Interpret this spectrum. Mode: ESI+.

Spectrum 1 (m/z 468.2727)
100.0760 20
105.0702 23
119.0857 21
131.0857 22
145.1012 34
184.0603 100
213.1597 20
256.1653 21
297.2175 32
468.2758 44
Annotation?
Best ion formula, uncertain: C28H38NO5+. This scan alone may not settle the call. Retention time: 252 s.

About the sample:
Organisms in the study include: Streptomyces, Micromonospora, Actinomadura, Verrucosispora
Acquired on: Q Exactive
Study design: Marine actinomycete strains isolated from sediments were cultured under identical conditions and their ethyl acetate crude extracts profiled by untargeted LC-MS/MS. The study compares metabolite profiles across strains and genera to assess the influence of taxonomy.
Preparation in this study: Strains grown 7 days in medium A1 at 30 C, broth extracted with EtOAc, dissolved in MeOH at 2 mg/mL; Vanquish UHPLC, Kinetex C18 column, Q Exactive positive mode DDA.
Time: 7 days
Material: bacterial culture crude extract
Strain: PTE-034
Medium: medium A1
Extract: ethyl acetate
Method: Q Exactive, C18, positive mode
Data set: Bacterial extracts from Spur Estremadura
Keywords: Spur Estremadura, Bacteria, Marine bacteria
